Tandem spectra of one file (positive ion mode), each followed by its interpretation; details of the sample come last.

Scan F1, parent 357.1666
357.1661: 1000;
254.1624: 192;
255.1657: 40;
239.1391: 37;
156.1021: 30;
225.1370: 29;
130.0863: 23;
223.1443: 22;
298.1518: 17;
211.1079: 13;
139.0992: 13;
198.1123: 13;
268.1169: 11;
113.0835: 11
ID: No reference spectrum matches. Formula: undetermined. RT = 0.7 min

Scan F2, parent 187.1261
88.0217: 1000 [C3H6NS+ loss of C6H13N];
187.1266: 553 [precursor];
83.0857: 171 [C6H11+ loss of C3H8N2S];
112.9540: 51;
109.0582: 43;
172.2215: 43;
105.0483: 42 [C3H9N2S+ loss of C6H10]
ID: Likely 3-cyclohexyl-1,1-dimethylthiourea, CN(C)C(=S)NC1CCCCC1 (C9H18N2S, [M+H]+). Estimated probability 0.74. RT = 0.3 min.
Ranked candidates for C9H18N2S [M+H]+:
  3-cyclohexyl-1,1-dimethylthiourea, CN(C)C(=S)NC1CCCCC1: 0.74
  other: 0.26

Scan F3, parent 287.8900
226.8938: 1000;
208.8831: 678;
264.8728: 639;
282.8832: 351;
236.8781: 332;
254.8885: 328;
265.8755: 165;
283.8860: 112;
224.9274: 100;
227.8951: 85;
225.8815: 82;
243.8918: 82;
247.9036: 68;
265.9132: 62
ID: Likely inorganic or metal-containing ion. Estimated probability 0.80. RT = 0.6 min

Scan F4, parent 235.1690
235.1690: 1000 [precursor];
179.1066: 303 [C11H15O2+ loss of C4H8];
119.0379: 30;
148.0099: 30;
81.1024: 29;
130.1485: 27
ID: C15H23O2+; most likely C15H22O2 as [M+H]+. No structure assigned. Estimated probability 0.85. RT = 0.2 min

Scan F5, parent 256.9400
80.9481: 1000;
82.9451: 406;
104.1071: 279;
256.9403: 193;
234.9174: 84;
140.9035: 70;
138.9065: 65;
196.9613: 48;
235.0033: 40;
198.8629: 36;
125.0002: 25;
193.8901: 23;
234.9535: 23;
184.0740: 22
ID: Likely inorganic or metal-containing ion. Estimated probability 0.80. RT = 0.6 min

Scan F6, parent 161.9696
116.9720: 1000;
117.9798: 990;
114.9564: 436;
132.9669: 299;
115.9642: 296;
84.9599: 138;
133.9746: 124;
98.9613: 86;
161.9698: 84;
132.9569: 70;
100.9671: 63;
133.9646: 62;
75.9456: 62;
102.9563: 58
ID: Likely inorganic or metal-containing ion. Estimated probability 0.80. RT = 0.6 min

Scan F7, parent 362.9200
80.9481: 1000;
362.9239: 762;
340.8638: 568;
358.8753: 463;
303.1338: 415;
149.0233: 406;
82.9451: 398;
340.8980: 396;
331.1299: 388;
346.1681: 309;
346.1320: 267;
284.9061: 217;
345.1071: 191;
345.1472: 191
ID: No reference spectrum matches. Formula: undetermined. RT = 0.6 min

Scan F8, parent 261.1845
261.1847: 1000 [precursor];
205.1220: 108 [C13H17O2+ loss of C4H8];
149.0232: 25;
219.1751: 21 [C15H23O+ loss of C2H2O];
116.0531: 21;
163.1120: 20 [C11H15O+ loss of C6H10O];
123.8887: 20;
177.1276: 20 [C12H17O+ loss of C5H8O];
188.1388: 19;
184.9178: 16;
145.1015: 16 [C11H13+ loss of C6H12O2];
90.9727: 16
ID: Best ion formula, uncertain: C17H25O2+. Estimated probability 0.86. RT = 0.4 min.
Ranked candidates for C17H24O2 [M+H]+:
  1-(7-butyl-4,4-dimethyl-2,3-dihydrochromen-6-yl)ethanone, CCCCc1cc2c(cc1C(C)=O)C(C)(C)CCO2: 0.11
  CC(=O)Oc1c2cc(C(C)(C)C)cc1CCCCC2: 0.05
  other: 0.84

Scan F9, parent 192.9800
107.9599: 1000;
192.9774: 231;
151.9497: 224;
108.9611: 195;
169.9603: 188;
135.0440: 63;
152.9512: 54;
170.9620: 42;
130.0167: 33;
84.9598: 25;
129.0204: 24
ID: Likely inorganic or metal-containing ion. Estimated probability 0.80. RT = 0.6 min

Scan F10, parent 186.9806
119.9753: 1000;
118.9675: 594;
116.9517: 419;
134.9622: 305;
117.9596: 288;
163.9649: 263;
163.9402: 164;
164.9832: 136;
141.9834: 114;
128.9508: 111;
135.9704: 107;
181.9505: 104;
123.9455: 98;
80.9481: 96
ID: Likely inorganic or metal-containing ion. Estimated probability 0.80. RT = 0.6 min

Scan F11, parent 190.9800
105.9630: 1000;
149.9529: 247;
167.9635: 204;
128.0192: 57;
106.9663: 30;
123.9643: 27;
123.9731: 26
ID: Likely inorganic or metal-containing ion. Estimated probability 0.80. RT = 0.6 min

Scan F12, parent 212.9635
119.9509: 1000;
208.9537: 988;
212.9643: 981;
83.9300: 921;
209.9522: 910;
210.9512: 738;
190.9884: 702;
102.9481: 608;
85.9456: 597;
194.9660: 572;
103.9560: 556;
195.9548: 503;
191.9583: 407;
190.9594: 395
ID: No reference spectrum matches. Formula: undetermined. RT = 0.6 min

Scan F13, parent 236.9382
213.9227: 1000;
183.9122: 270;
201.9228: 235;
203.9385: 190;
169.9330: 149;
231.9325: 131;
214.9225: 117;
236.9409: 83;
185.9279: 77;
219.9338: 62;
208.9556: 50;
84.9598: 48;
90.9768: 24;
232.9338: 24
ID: Likely inorganic or metal-containing ion. Estimated probability 0.80. RT = 0.5 min

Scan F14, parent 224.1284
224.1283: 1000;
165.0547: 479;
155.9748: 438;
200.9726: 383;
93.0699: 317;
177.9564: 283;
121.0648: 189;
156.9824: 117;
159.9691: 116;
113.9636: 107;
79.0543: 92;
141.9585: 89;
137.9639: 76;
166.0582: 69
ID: Best ion formula, uncertain: C12H18NO3+. RT = 0.5 min

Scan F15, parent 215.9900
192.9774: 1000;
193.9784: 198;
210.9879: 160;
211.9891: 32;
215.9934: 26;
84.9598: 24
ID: Likely inorganic or metal-containing ion. Estimated probability 0.80. RT = 0.6 min

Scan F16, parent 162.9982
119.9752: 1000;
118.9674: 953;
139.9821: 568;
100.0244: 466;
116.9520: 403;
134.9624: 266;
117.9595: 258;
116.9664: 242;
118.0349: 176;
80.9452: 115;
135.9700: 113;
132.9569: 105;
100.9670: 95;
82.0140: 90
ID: Likely inorganic or metal-containing ion. Estimated probability 0.80. RT = 0.5 min

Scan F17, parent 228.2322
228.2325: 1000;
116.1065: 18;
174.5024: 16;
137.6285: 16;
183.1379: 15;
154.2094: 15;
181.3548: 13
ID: Ion formula C14H30NO+; adduct and structure open. This scan alone may not settle the call. RT = 0.1 min

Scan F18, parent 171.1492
171.1493: 1000 [precursor];
89.0711: 776 [C3H9N2O+ loss of C6H10];
83.0857: 113 [C6H11+ loss of C3H8N2O]
ID: C9H19N2O+; most likely C9H18N2O as [M+H]+. No structure assigned. Estimated probability 0.88. RT = 0.1 min.
Ranked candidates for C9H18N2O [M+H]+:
  3-Cyclohexyl-1,1-dimethylurea, CN(C)C(=O)NC1CCCCC1: 0.24
  1-Cyclohexyl-3-ethylurea, CCNC(=O)NC1CCCCC1: 0.05
  other: 0.71

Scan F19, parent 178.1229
178.1226: 1000 [precursor];
119.0492: 387 [C8H7O+ loss of C3H9N];
91.0543: 126 [C7H7+ loss of C4H9NO];
120.0525: 45;
117.0546: 45;
160.1121: 15;
97.0077: 13;
92.0576: 11;
155.9335: 11;
165.0339: 9;
136.0758: 9;
99.0441: 8
ID: Ion formula C11H16NO+; adduct and structure open. This scan alone may not settle the call. Estimated probability 0.98. RT = 0.6 min

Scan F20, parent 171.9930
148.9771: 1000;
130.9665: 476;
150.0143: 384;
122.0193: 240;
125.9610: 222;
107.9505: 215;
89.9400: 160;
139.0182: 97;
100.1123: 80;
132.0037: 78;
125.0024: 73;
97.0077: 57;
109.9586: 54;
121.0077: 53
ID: Likely inorganic or metal-containing ion. Estimated probability 0.80. RT = 0.5 min

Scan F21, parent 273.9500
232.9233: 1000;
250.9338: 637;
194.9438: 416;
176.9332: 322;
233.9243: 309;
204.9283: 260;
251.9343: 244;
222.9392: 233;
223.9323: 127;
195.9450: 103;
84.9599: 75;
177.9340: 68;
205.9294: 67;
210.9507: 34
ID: Likely inorganic or metal-containing ion. Estimated probability 0.80. RT = 0.6 min

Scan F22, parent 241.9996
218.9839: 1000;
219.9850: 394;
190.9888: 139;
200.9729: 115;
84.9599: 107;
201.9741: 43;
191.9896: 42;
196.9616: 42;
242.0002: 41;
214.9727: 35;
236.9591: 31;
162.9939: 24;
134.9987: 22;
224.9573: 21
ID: Likely inorganic or metal-containing ion. Estimated probability 0.80. RT = 0.6 min

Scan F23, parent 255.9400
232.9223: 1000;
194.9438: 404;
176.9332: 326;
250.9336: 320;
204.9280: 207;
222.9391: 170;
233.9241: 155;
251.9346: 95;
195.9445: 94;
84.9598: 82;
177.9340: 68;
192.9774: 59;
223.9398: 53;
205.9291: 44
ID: Likely inorganic or metal-containing ion. Estimated probability 0.80. RT = 0.6 min

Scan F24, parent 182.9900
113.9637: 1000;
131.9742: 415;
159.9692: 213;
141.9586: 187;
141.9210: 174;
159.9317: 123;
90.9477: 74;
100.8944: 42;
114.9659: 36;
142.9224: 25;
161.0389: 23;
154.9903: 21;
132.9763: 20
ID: Likely inorganic or metal-containing ion. Estimated probability 0.80. RT = 0.6 min

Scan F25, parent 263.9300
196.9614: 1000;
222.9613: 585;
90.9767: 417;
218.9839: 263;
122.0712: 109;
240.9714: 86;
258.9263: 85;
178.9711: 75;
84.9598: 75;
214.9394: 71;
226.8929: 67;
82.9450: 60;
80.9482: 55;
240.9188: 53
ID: Best ion formula, uncertain: C7H3KN3O2S2+. Much of the strong signal is not assigned to this ion. RT = 0.6 min

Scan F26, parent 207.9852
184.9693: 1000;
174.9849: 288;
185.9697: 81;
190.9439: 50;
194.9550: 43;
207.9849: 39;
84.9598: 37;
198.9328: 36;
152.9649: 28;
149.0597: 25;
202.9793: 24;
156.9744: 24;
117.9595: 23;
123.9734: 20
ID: Likely inorganic or metal-containing ion. Estimated probability 0.80. RT = 0.5 min

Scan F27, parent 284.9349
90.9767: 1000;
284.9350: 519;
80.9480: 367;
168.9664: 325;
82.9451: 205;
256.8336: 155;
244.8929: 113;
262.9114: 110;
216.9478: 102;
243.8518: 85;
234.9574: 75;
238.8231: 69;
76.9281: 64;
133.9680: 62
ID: Likely inorganic or metal-containing ion. Estimated probability 0.80. RT = 0.6 min

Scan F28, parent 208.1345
208.1332: 1000 [precursor];
149.0599: 275 [C9H9O2+ loss of C3H9N];
190.1226: 99 [C12H16NO+ loss of H2O];
191.1173: 95;
190.0861: 93;
194.9661: 80;
150.0650: 61;
176.1085: 46;
107.0492: 34 [C7H7O+ loss of C5H11NO];
162.0912: 29 [C10H12NO+ loss of C2H6O];
184.9690: 27;
150.0914: 26 [C9H12NO+ loss of C3H6O];
178.9715: 25;
94.0652: 22 [C6H8N+ loss of C6H10O2]
ID: Best ion formula, uncertain: C12H18NO2+. Estimated probability 0.64. RT = 0.6 min

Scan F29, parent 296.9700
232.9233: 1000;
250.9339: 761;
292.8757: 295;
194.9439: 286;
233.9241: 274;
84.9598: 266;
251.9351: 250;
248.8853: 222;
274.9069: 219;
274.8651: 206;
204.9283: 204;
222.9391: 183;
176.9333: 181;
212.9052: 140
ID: Likely inorganic or metal-containing ion. This scan alone may not settle the call. Estimated probability 0.74. RT = 0.6 min

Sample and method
Source given for the study: environmental samples
Mass spectrometer: Q Exactive
Preparation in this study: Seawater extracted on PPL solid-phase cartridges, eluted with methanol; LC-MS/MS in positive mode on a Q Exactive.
Method: positive mode
Extract: PPL solid-phase extraction
Material: seawater dissolved organic matter
Dataset: Marine DOM Hawaii K-Bay Survey
